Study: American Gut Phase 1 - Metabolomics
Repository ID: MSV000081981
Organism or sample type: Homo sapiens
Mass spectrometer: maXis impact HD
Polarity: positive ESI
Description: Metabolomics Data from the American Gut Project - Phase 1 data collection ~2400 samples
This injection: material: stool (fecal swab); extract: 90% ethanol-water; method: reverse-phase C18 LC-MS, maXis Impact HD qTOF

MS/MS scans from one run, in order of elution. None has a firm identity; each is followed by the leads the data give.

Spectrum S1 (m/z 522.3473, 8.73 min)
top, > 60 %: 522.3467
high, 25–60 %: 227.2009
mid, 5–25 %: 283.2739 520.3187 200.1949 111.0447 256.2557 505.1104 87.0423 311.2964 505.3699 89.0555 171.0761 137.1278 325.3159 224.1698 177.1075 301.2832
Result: Fragments with one fitting formula: 111.0447 C6H7O2+.

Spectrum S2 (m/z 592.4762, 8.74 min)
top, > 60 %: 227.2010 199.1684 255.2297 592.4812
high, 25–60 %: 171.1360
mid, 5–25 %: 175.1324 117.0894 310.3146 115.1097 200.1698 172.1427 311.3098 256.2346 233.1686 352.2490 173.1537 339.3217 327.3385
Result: Ion formula probably C32H66NO8+. Another ion of the same compound would help confirm this.

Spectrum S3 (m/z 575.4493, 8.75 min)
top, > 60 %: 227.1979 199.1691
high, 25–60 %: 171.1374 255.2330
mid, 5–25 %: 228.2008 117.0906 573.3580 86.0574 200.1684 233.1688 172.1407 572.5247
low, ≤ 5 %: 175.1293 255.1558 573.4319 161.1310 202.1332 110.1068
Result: Ion formula probably C32H63O8+. A better scan would help confirm this.

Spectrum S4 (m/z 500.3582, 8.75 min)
top, > 60 %: 227.1997 [C14H27O2+]
mid, 5–25 %: 87.0443 [C4H7O2+] 171.1351 228.2029 194.1911 [C13H24N+] 365.2467 457.3762 498.3240 312.2585 483.0624 131.0827 458.2811 498.4394 183.1802 119.0172 203.1425 [C14H19O+] 98.9811 359.2790 [C20H39O5+]
Result: Ion formula probably C27H50NO7+. Confidence 0.62.

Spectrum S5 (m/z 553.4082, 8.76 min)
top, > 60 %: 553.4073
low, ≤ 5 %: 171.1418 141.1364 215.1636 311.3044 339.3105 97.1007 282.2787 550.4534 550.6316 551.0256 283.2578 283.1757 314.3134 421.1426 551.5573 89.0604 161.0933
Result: Ion formula probably C30H58NaO7+. A better scan would help confirm this.

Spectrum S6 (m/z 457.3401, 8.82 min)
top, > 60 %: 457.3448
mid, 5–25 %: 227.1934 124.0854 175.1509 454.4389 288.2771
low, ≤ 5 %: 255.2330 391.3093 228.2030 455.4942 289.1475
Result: Ion formula probably C28H45N2O3+. A better scan would help confirm this.

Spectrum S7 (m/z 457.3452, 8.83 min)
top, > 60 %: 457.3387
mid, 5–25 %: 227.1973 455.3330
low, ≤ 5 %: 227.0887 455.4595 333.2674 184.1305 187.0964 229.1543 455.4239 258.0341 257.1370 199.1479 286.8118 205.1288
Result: Ion formula probably C28H45N2O3+. A better scan would help confirm this.

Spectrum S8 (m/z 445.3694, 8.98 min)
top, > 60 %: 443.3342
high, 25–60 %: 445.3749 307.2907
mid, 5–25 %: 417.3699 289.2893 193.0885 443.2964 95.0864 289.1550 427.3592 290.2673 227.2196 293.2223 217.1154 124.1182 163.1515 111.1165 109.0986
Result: Ion formula probably C29H49O3+. A better scan would help confirm this.

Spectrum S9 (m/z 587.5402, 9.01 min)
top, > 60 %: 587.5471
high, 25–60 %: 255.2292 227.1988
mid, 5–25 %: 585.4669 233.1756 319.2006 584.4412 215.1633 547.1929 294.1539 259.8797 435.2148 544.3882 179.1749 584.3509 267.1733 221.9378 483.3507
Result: Not annotated.

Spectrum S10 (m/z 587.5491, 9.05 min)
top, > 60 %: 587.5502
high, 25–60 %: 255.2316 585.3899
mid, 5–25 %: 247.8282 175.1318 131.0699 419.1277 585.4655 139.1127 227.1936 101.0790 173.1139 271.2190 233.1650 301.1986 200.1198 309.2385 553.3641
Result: Ion formula probably C36H72N2NaO2+. Another ion of the same compound would help confirm this.

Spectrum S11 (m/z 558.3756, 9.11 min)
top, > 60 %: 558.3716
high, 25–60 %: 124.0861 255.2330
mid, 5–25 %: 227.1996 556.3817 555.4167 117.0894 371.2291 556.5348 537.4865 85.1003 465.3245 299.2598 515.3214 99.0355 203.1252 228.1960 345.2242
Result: Fragments with one fitting formula: 124.0861 C6H10N3+, 85.1003 C6H13+.

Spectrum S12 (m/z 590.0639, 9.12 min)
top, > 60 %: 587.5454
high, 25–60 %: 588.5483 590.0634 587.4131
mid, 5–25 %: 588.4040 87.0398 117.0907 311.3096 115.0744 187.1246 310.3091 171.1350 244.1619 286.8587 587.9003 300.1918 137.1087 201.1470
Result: Likely inorganic or metal-containing ion. A better scan would help confirm this. Confidence 0.72.

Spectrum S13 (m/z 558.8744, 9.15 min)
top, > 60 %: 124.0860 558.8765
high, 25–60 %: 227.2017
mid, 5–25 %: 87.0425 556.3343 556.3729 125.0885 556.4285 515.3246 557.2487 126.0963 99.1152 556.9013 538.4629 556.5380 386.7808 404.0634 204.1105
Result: Fragments with one fitting formula: 124.0860 C6H10N3+.

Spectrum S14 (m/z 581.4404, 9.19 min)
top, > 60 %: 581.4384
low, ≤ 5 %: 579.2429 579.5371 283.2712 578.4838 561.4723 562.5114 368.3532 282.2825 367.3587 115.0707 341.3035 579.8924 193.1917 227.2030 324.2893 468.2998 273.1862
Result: Ion formula probably C32H62NaO7+. Another ion of the same compound would help confirm this.

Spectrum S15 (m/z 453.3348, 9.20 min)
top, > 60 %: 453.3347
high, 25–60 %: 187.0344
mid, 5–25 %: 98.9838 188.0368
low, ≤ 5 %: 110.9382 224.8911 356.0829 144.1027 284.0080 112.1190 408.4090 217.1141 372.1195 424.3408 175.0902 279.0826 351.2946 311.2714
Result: Composition C30H45O3+; not identified further. A better scan would help confirm this.

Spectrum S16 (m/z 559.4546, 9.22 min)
top, > 60 %: 227.2001 [C14H27O2+]
mid, 5–25 %: 124.0868 228.2018 283.2635 [C18H35O2+] 171.1356 515.3140 199.1689 [C12H23O2+] 556.5471 227.1680 125.0900 311.2998
low, ≤ 5 %: 177.2018 497.4049 559.4519 [C32H63O7+ precursor] 231.2180 557.3555 87.0424 255.2265
Result: Ion formula probably C32H63O7+. A better scan would help confirm this. Confidence 0.90.
Structure candidates for C32H62O7 [M+H]+, most likely first: CCCCCCCCCCCC(=O)OCCOCCOCCOCCOC(=O)CCCCCCCCCCC, p=11%; CCOC(=O)C(COCCOCCOCC(CC(C)(C)C)(C(=O)OCC)C(C)(C)C)(CC(C)(C)C)C(C)(C)C, p=3%; not listed, p=86%

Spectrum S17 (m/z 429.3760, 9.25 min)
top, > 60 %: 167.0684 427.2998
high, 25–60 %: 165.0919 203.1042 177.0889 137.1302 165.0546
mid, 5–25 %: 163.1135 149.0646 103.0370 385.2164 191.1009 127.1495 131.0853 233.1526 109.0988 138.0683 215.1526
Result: Fragments with one fitting formula: 131.0853 C10H11+.

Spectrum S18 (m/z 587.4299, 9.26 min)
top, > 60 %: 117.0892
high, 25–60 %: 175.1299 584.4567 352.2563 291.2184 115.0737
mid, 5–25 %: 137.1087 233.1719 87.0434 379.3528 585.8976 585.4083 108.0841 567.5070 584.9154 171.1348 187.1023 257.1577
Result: Fragments with one fitting formula: 87.0434 C4H7O2+.

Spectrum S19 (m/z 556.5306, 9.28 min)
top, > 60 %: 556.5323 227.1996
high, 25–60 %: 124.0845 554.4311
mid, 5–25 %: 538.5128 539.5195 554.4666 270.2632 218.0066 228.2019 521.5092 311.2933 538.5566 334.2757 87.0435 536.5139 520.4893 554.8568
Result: Ion formula probably C34H70NO4+.

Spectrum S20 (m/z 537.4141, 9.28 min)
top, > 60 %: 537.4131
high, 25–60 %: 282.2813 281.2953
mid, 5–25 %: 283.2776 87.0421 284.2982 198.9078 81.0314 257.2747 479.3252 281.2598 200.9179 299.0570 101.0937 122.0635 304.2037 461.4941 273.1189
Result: Ion formula probably C30H58NaO6+. Another ion of the same compound would help confirm this.

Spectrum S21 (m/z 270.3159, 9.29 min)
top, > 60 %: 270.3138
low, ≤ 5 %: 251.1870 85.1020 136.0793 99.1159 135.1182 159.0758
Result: Composition C18H40N+; not identified further.

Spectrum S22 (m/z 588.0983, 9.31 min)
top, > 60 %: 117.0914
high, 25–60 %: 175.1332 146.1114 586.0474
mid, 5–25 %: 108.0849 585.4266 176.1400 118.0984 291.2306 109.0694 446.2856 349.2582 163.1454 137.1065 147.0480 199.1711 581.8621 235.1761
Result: Fragments with one fitting formula: 137.1065 C8H13N2+, 117.0914 C6H13O2+.

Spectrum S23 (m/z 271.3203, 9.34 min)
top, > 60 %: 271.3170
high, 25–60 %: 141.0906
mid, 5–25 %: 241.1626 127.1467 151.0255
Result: Ion formula probably C18H40N+. The selected precursor is its M+1 isotope peak.

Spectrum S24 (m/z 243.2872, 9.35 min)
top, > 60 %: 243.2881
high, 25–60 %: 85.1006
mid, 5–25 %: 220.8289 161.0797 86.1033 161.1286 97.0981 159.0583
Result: Ion formula probably C16H36N+. The selected precursor is its M+1 isotope peak.

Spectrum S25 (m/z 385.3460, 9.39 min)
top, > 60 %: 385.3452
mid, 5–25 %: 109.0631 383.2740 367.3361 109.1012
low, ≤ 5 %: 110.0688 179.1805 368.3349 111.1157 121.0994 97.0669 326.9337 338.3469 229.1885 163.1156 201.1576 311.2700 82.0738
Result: Ion formula probably C27H45O+.
